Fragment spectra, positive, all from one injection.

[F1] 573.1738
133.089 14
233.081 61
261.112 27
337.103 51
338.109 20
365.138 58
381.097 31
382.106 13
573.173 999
Ion C30H30NaO10+, likely [M+Na]+ of C30H30O10; structure open. A better scan would help confirm this. It comes off at 6.6 min.
Chance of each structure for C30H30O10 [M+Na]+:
0.13 O=C(OCCOCCOC(=O)c1ccccc1C(=O)OCCOCCOC(=O)c1ccccc1)c1ccccc1 (in silico)
0.87 something else

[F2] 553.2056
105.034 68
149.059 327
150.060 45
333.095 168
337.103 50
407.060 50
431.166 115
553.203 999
Ion C28H34NaO10+, likely [M+Na]+ of C28H34O10; structure open. It comes off at 6.8 min.
Chance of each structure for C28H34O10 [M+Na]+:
0.30 bis[2-(2-benzoyloxyethoxy)ethyl] hexanedioate, O=C(CCCCC(=O)OCCOCCOC(=O)c1ccccc1)OCCOCCOC(=O)c1ccccc1
0.70 something else
Peak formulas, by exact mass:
105.034 C7H5O+
337.103 C18H18NaO5+
431.166 C21H28NaO8+
553.203 precursor

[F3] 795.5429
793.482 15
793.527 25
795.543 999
Ion formula C39H80NaO14+; adduct and structure open. Another ion of the same compound would help confirm this. It comes off at 7.2 min.

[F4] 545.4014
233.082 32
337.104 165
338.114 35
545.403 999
Best ion formula, uncertain: C28H58NaO8+. Another ion of the same compound would help confirm this. It comes off at 8.0 min.

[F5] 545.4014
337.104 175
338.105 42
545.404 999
Best ion formula, uncertain: C28H58NaO8+. Another ion of the same compound would help confirm this. It comes off at 8.0 min.

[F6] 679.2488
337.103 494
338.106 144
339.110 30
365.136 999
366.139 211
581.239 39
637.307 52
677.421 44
Ranked ion formulas (unconfirmed): C29H43O18+ (87% of fragment height). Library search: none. It comes off at 8.2 min.

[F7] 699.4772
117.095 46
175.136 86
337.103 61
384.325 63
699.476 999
Tentatively the lipid PC 30:4 (C38H68NO8P, [M+H]+). The selected precursor is its M+1 isotope peak. It comes off at 9.0 min.

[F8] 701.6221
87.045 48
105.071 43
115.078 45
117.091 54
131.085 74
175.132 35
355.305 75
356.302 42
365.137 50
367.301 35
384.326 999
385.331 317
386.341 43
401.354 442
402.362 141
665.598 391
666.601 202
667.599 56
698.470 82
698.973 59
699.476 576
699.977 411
Best ion formula, uncertain: C44H81N2O4+. It comes off at 9.0 min.
Chance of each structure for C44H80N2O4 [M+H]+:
0.30 CCCCCCC(O)CCCCCCCCCCC(=O)NCc1cccc(CNC(=O)CCCCCCCCCCC(O)CCCCCC)c1
0.04 CCCCCCC(O)CCCCCCCCCCC(=O)NCc1ccc(CNC(=O)CCCCCCCCCCC(O)CCCCCC)cc1
0.66 something else
Peak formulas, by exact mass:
87.045 C4H7O2+
105.071 C8H9+
117.091 C6H13O2+
131.085 C10H11+
384.326 C26H42NO+
386.341 C26H44NO+
401.354 C26H45N2O+
665.598 C44H77N2O2+

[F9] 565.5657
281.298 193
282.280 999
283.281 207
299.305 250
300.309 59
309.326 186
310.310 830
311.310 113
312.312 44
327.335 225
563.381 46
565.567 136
Likely N-[2-(hexadecanoylamino)ethyl]octadecanamide, CCCCCCCCCCCCCCCCCC(=O)NCCNC(=O)CCCCCCCCCCCCCCC or a close isomer (C36H72N2O2, [M+H]+). Likely class: Fatty Acyls. It comes off at 9.2 min.
Chance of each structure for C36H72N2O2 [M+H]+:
0.73 N-[2-(hexadecanoylamino)ethyl]octadecanamide, CCCCCCCCCCCCCCCCCC(=O)NCCNC(=O)CCCCCCCCCCCCCCC
0.27 something else
Peak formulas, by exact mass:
281.298 C18H37N2+
282.280 C18H36NO+
299.305 C18H39N2O+
309.326 C20H41N2+
310.310 C20H40NO+
327.335 C20H43N2O+
565.567 precursor

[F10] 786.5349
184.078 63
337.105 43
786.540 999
Best ion formula, uncertain: C44H78NNaO7P+. Another ion of the same compound would help confirm this. It comes off at 9.6 min.

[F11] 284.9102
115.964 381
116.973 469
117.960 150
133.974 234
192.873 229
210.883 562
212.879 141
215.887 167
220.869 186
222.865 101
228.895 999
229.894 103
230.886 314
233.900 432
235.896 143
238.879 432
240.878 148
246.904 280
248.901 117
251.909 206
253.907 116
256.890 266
Reads as inorganic or metal-containing ion. It comes off at 10.3 min.

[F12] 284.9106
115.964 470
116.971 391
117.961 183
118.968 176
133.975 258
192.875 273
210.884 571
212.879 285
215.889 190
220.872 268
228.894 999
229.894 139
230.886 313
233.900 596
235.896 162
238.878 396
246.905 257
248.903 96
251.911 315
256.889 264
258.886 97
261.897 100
Reads as inorganic or metal-containing ion. It comes off at 10.8 min.

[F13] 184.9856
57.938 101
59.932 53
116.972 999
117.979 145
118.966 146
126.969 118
Reads as inorganic or metal-containing ion. It comes off at 10.8 min.

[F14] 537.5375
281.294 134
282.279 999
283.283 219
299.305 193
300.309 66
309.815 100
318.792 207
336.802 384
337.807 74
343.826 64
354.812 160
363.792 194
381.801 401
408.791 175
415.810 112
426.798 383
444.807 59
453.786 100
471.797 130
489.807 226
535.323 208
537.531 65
Tentatively N-[2-(hexadecanoylamino)ethyl]hexadecanamide, CCCCCCCCCCCCCCCC(=O)NCCNC(=O)CCCCCCCCCCCCCCC or a related isomer (C34H68N2O2, [M+H]+). Some main peaks are unassigned, so the spectrum may be mixed. It comes off at 11.3 min.

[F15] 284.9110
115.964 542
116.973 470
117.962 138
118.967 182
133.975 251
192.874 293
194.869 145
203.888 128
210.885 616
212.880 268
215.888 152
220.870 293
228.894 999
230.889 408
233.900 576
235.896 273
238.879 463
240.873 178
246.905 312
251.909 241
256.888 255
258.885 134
Reads as inorganic or metal-containing ion. It comes off at 11.4 min.

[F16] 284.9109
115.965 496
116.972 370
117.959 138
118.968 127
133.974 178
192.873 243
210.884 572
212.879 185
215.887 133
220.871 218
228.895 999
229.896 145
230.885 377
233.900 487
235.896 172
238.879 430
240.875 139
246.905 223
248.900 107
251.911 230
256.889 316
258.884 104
Reads as inorganic or metal-containing ion. It comes off at 11.9 min.

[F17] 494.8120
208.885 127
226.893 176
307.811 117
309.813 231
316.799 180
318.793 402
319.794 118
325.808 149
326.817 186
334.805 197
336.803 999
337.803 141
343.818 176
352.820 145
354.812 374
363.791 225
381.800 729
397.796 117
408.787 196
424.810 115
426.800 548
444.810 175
Reads as inorganic or metal-containing ion. It comes off at 12.1 min.

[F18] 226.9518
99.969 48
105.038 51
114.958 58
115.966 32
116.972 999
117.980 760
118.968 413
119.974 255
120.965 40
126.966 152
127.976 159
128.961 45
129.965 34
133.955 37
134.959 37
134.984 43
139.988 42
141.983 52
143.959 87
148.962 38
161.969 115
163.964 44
Reads as inorganic or metal-containing ion. It comes off at 12.2 min.

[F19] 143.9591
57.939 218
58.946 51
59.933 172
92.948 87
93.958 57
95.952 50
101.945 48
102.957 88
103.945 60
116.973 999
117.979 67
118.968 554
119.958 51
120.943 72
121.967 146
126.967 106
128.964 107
Reads as inorganic or metal-containing ion. It comes off at 12.2 min.

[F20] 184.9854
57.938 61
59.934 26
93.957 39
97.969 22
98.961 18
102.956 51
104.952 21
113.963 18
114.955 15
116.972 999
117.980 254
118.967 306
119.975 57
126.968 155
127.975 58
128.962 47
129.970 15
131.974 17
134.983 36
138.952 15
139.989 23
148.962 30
Reads as inorganic or metal-containing ion. It comes off at 12.2 min.

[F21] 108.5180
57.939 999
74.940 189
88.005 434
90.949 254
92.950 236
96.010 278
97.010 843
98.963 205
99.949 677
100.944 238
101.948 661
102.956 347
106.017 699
Reads as inorganic or metal-containing ion. A better scan would help confirm this. It comes off at 12.2 min.

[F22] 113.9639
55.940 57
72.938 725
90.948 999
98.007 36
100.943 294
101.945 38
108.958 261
Reads as inorganic or metal-containing ion. It comes off at 12.4 min.

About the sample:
Acquired on: maXis
Method: C18 RP-UPLC maXis Impact positive mode
Run type: blank
Repository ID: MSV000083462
